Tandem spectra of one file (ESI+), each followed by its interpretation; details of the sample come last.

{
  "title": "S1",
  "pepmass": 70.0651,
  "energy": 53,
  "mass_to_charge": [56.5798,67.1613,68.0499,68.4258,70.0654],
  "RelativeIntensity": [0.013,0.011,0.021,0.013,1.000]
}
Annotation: Composition C4H8N+; not identified further. May be an in-source fragment. Retention 1053 s.

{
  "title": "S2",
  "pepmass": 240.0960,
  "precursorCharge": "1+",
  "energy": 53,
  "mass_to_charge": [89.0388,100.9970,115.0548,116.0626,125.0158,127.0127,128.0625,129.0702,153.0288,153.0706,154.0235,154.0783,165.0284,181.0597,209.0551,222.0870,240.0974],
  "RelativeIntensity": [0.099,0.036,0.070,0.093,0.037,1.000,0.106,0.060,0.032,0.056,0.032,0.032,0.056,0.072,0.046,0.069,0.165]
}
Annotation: Composition C13H17ClNO+; not identified further. The selected precursor is its M+2 isotope peak. Retention 1052 s.

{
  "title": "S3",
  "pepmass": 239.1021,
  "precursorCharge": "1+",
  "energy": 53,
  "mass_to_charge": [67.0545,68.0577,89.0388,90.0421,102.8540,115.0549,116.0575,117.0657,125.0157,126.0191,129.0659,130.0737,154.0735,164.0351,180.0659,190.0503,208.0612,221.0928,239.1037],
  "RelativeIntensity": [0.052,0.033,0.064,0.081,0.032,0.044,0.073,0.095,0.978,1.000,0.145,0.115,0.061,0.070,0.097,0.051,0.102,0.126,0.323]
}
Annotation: Composition C13H17ClNO+; not identified further. The selected precursor is its M+1 isotope peak. Retention 1053 s.

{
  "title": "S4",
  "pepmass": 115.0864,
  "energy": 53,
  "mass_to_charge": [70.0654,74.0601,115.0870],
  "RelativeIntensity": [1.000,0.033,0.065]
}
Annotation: Likely formula C5H10N2O ([M+H]+, ion C5H11N2O+). Class: Carboxylic acids and derivatives. This scan alone may not settle the call. Retention 1053 s.
Structure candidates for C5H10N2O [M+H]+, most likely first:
  prolinamide, NC(=O)C1CCCN1 0.24
  3-aminopiperidin-2-one, NC1CCCNC1=O 0.04
  other 0.72
Fragment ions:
  70.0654 = C4H8N+ (CH3NO lost)
  115.0870 = C5H11N2O+ (precursor)

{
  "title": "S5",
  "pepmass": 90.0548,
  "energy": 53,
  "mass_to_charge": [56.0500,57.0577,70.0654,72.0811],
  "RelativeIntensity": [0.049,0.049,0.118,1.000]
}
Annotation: Best ion formula, uncertain: C3H8NO2+. Much of the strong signal is not assigned to this ion. Retention 1056 s.

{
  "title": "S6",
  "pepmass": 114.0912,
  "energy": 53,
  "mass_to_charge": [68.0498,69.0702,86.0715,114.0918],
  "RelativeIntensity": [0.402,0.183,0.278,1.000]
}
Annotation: Likely formula C6H11NO ([M+H]+, ion C6H12NO+). The spectrum may be mixed. Retention 1056 s.
Structure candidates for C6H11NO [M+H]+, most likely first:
  2-ethyl-2-hydroxybutanenitrile, CCC(O)(C#N)CC 0.20
  1-(2,5-dihydro-1H-pyrrol-2-yl)ethanol, CC(O)C1C=CCN1 0.05
  other 0.75
Fragment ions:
  68.0498 = C4H6N+ (C2H6O lost)
  69.0702 = C5H9+ (CH3NO lost)
  114.0918 = C6H12NO+ (precursor)

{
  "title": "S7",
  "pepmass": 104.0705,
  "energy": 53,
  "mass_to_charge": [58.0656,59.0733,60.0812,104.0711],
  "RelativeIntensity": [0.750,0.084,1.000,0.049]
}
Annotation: Likely formula C4H9NO2 ([M+H]+, ion C4H10NO2+). The spectrum may be mixed. Retention 1050 s.
Fragment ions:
  58.0656 = C3H8N+ (CH2O2 lost)
  60.0812 = C3H10N+ (CO2 lost)
  104.0711 = C4H10NO2+ (precursor)

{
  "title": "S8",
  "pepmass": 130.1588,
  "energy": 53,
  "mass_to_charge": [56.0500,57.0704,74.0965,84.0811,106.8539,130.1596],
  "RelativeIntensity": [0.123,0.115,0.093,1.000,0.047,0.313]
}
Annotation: Best ion formula, uncertain: C8H20N+. Much of the strong signal is not assigned to this ion. The spectrum may be mixed. Retention 1053 s.

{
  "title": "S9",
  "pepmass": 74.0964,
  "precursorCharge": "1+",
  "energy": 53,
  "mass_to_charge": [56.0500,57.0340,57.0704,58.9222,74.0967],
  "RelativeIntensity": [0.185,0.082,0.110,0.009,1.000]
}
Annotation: Best ion formula, uncertain: C4H12N+. Retention 1049 s.

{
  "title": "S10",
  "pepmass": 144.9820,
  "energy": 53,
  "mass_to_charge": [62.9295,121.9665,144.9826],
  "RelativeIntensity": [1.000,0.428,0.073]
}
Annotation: Reads as inorganic or metal-containing ion. This scan alone may not settle the call. Retention 1050 s.

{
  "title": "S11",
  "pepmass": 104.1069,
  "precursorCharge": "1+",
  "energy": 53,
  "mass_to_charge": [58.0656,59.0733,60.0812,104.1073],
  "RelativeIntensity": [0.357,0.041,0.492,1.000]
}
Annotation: Tentatively Choline, C[N+](C)(C)CCO (C5H14NO, [M]+). Class: Organonitrogen compounds. Retention 1050 s.
Structure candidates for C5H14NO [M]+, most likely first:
  Choline, C[N+](C)(C)CCO 0.59
  other 0.41
Fragment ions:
  58.0656 = C3H8N+ (C2H6O lost)
  60.0812 = C3H10N+ (C2H4O lost)
  104.1073 = C5H14NO+ (precursor)

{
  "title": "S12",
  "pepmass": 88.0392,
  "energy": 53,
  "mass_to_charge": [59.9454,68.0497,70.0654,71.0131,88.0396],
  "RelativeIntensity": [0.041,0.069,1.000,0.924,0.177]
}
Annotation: Composition C3H6NO2+; not identified further. The spectrum may be mixed. Retention 1050 s.

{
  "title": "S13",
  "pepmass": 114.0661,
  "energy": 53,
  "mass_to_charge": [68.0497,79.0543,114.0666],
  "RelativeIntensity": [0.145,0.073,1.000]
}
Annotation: Composition C4H8N3O+; not identified further. This scan alone may not settle the call. Retention 1050 s.

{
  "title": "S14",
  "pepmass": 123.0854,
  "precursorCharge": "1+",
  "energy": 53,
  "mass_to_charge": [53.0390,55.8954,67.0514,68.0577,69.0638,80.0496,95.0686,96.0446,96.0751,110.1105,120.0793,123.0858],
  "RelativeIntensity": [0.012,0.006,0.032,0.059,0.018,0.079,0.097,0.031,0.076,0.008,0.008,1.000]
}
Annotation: Mass differences fit HCN to 96.0751. Retention 1049 s.

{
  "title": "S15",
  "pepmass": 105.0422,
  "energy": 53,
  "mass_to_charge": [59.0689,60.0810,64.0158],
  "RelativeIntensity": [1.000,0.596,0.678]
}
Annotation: Best ion formula, uncertain: C4H6N2Na+. Retention 1053 s.

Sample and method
Species: Rattus norvegicus
Mass spectrometer: Thermo Q Exactive Orbitrap
Preparation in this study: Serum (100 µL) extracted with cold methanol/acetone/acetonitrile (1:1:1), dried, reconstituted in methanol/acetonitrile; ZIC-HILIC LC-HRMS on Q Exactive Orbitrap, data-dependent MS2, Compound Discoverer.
Treatment: vehicle (saline)
Time: 3 weeks treatment
Material: serum
Health: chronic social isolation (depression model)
Sample metadata: group: Chronic social isolation
Title: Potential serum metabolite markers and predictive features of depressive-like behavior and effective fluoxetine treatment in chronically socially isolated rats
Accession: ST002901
